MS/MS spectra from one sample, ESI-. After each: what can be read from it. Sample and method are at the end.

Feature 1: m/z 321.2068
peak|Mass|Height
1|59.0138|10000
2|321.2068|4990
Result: Tentative composition C19H29O4-. Confidence 0.81. CE 27.5.
Peak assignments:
- 321.2068 = C19H29O4- (precursor)
- 59.0138 = C2H3O2-

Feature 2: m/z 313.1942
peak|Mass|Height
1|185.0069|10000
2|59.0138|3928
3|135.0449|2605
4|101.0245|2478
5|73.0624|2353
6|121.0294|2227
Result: Low-mass fragments fit 101.0245 C4H5O3-, 59.0138 C2H3O2-. CE 27.5.

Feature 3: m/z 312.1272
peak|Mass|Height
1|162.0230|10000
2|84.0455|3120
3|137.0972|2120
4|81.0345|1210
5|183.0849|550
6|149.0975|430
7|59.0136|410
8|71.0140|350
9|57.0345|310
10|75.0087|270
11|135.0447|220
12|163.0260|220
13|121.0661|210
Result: Tentative composition C15H22NO4S-. Confidence 0.61. CE 27.5.
Peak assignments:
- 183.0849 = C10H15OS-
- 162.0230 = C5H8NO3S-
- 149.0975 = C10H13O-
- 137.0972 = C9H13O-
- 84.0455 = C4H6NO-
- 81.0345 = C5H5O-
- 59.0136 = C2H3O2-

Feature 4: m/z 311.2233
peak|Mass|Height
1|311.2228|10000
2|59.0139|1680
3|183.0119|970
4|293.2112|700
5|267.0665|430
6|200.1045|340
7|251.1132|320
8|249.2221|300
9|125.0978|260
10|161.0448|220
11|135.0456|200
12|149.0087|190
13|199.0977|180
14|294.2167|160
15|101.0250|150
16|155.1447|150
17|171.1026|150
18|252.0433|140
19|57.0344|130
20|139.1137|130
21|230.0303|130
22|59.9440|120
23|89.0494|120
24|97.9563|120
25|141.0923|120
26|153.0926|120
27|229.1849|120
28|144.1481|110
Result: Composition C18H31O4-; not identified further. CE 27.5.

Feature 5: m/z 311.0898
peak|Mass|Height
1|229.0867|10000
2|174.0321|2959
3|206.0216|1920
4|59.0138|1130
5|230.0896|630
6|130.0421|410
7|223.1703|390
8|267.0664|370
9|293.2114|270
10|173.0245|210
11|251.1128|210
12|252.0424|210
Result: Low-mass fragments fit 59.0138 C2H3O2-. CE 27.5.

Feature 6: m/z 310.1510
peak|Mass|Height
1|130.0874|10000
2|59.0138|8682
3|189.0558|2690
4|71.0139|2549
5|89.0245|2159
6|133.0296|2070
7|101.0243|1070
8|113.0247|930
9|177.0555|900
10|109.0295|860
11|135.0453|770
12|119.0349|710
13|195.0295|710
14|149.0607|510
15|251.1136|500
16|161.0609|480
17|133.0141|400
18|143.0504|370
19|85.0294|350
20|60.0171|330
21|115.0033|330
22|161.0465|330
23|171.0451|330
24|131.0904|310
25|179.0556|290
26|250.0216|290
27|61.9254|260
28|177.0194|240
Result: Tentative composition C12H24NO8-. Confidence 0.83. CE 27.5.
Peak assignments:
- 251.1136 = C10H19O7- (C2H5NO lost)
- 177.0555 = C10H9O3-
- 161.0609 = C10H9O2-
- 149.0607 = C9H9O2-
- 135.0453 = C8H7O2-
- 133.0296 = C8H5O2-
- 133.0141 = C4H5O5-
- 130.0874 = C6H12NO2-
- 119.0349 = C4H7O4-
- 113.0247 = C5H5O3-
- 109.0295 = C6H5O2-
- 101.0243 = C4H5O3-
- 89.0245 = C3H5O3-
- 71.0139 = C3H3O2-
- 59.0138 = C2H3O2-

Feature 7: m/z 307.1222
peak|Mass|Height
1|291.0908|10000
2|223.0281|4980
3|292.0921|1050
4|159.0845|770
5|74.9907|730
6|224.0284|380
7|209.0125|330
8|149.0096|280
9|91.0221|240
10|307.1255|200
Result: Formula candidates: C13H23O6S- (score 0.72, explains 73%); C16H20ClN2O2- (score 0.27, explains 52%). Top candidate: [M-H]- of C13H24O6S. Under C13H23O6S-: fragments: 291.0908 C12H19O6S-, 223.0281 C7H11O6S-, 159.0845 C8H15OS-, 74.9907 C2H3OS-. CE 27.5.

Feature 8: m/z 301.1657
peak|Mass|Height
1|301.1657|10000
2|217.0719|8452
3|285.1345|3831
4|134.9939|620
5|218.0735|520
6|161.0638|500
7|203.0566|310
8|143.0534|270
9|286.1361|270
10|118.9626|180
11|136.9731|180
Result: Formula candidates: C15H25O6- (score 0.88, explains 60%). Top candidate: [M-H]- of C15H26O6. Under C15H25O6-: fragments: 285.1345 C14H21O6-, 217.0719 C9H13O6-, 134.9939 C3H3O6-. CE 27.5.

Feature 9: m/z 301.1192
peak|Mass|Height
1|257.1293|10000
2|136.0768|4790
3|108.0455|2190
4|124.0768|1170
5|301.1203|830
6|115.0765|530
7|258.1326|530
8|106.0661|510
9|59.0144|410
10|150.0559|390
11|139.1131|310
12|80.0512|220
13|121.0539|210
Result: Tentative composition C16H17N2O4-. Confidence 0.51. CE 27.5.
Peak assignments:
- 301.1203 = C16H17N2O4- (precursor)
- 257.1293 = C15H17N2O2- (CO2 lost)
- 136.0768 = C8H10NO-
- 124.0768 = C7H10NO-
- 115.0765 = C6H11O2-
- 108.0455 = C6H6NO-
- 106.0661 = C7H8N-
- 59.0144 = C2H3O2-

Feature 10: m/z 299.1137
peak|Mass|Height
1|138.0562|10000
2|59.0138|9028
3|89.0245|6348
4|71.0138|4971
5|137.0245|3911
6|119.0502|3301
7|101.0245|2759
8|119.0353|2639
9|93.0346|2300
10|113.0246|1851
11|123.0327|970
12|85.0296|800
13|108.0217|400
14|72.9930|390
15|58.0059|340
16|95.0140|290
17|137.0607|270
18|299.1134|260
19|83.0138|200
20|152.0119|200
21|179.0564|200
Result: Composition C14H19O7-; not identified further. Confidence 1.00. CE 27.5.
Peak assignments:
- 299.1134 = C14H19O7- (precursor)
- 137.0245 = C7H5O3-
- 119.0502 = C8H7O-
- 119.0353 = C4H7O4-
- 113.0246 = C5H5O3-
- 101.0245 = C4H5O3-
- 93.0346 = C6H5O-
- 89.0245 = C3H5O3-
- 85.0296 = C4H5O2-
- 71.0138 = C3H3O2-
- 59.0138 = C2H3O2-

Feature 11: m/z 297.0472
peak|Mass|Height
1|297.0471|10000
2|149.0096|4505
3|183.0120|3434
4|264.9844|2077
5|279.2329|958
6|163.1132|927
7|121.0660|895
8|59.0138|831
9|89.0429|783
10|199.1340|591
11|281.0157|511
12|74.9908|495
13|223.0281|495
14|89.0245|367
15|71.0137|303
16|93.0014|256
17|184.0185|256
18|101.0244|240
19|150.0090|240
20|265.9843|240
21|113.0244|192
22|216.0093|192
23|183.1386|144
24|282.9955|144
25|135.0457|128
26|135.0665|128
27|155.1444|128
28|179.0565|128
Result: Low-mass fragments fit 101.0244 C4H5O3-, 89.0245 C3H5O3-, 71.0137 C3H3O2-, 59.0138 C2H3O2-. CE 27.5.

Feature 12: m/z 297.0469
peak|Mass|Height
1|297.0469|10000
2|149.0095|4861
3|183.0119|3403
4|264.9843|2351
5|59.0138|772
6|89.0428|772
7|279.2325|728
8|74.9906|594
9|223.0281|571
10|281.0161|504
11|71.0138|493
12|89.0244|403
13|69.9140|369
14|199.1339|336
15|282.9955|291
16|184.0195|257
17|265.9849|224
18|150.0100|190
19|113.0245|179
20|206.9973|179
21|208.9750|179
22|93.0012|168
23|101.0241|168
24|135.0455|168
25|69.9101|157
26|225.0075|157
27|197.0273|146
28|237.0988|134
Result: Low-mass fragments fit 89.0244 C3H5O3-, 71.0138 C3H3O2-, 59.0138 C2H3O2-. CE 27.5.

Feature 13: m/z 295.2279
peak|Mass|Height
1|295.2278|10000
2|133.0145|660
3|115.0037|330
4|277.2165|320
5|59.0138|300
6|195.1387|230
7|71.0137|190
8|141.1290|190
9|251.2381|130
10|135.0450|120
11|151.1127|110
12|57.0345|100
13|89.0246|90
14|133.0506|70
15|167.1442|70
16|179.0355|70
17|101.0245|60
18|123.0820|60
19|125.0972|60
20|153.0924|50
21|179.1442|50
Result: Composition C18H31O3-; not identified further. Confidence 1.00. CE 27.5.
Peak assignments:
- 295.2278 = C18H31O3- (precursor)
- 251.2381 = C17H31O- (CO2 lost)
- 195.1387 = C12H19O2-
- 179.1442 = C12H19O-
- 167.1442 = C11H19O-
- 153.0924 = C9H13O2-
- 151.1127 = C10H15O-
- 141.1290 = C9H17O-
- 135.0450 = C8H7O2-
- 125.0972 = C8H13O-
- 123.0820 = C8H11O-
- 101.0245 = C4H5O3-
- 89.0246 = C3H5O3-
- 71.0137 = C3H3O2-
- 59.0138 = C2H3O2-
- 57.0345 = C3H5O-

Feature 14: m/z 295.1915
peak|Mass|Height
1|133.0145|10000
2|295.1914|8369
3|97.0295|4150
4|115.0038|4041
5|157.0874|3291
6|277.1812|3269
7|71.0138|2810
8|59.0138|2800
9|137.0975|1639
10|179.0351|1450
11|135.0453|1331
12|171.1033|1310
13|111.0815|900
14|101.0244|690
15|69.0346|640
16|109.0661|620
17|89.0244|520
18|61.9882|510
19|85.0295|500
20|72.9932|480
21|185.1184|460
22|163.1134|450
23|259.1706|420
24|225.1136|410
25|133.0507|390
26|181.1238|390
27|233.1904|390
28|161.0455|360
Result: Composition C17H27O4-; not identified further. Confidence 0.97. CE 27.5.
Peak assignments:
- 295.1914 = C17H27O4- (precursor)
- 277.1812 = C17H25O3- (H2O lost)
- 259.1706 = C17H23O2- (2 H2O lost)
- 225.1136 = C12H17O4- (C5H10 lost)
- 185.1184 = C10H17O3-
- 171.1033 = C9H15O3-
- 163.1134 = C11H15O-
- 157.0874 = C8H13O3-
- 137.0975 = C9H13O-
- 135.0453 = C8H7O2-
- 115.0038 = C4H3O4-
- 111.0815 = C7H11O-
- 109.0661 = C7H9O-
- 101.0244 = C4H5O3-
- 97.0295 = C5H5O2-
- 89.0244 = C3H5O3-
- 85.0295 = C4H5O2-
- 72.9932 = C2HO3-
- 71.0138 = C3H3O2-
- 69.0346 = C4H5O-
- 59.0138 = C2H3O2-

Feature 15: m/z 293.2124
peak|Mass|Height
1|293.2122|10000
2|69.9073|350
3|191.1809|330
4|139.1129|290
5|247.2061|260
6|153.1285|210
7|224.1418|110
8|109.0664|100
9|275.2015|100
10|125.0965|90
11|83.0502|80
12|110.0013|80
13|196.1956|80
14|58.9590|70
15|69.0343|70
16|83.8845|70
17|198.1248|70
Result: Composition C18H29O3-; not identified further. Confidence 1.00. CE 27.5.
Peak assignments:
- 293.2122 = C18H29O3- (precursor)
- 275.2015 = C18H27O2- (H2O lost)
- 224.1418 = C13H20O3-•
- 191.1809 = C14H23-
- 153.1285 = C10H17O-
- 139.1129 = C9H15O-
- 125.0965 = C8H13O-
- 109.0664 = C7H9O-
- 83.0502 = C5H7O-
- 69.0343 = C4H5O-

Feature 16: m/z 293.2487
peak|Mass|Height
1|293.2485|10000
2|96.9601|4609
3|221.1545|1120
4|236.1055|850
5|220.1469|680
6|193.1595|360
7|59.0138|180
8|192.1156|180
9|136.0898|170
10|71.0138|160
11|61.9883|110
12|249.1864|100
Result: Tentative composition C19H33O2-. CE 27.5.

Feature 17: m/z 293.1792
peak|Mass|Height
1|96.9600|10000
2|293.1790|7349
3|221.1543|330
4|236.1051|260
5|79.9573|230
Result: Tentatively Myristyl sulfate, CCCCCCCCCCCCCCOS(=O)(=O)O or a related isomer (C14H30O4S, [M-H]-). Class: Organic sulfuric acids and derivatives. Confidence 0.51. CE 27.5.
Peak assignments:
- 293.1790 = C14H29O4S- (precursor)
- 96.9600 = HO4S-
Candidates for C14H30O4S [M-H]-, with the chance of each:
- Myristyl sulfate, CCCCCCCCCCCCCCOS(=O)(=O)O 51%
- sodium-tetradecyl-sulfate, CCCCC(CC)CCC(CC(C)C)OS(=O)(=O)O 11%
- none of these 38%

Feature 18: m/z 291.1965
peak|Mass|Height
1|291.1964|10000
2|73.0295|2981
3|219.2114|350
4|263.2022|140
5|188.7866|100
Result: C18H27O3-; most likely C18H28O3 as [M-H]-. No structure assigned. Confidence 0.90. CE 27.5.
Peak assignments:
- 291.1964 = C18H27O3- (precursor)
- 263.2022 = C17H27O2- (CO lost)
- 219.2114 = C16H27- (C2O3 lost)
- 73.0295 = C3H5O2-

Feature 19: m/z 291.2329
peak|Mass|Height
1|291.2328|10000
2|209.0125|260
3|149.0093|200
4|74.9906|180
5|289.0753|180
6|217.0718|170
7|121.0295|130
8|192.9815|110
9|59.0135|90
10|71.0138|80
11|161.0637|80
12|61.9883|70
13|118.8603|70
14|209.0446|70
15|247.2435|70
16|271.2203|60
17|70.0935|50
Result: Precursor loses CO2 to 247.2435. Low-mass fragments fit 71.0138 C3H3O2-, 59.0135 C2H3O2-. CE 27.5.

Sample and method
Study organism: Ficus carica
Mass spectrometer: Q Exactive
Data set: Reference metabolome of Ficus carica, several tissues, redundant spectra removed
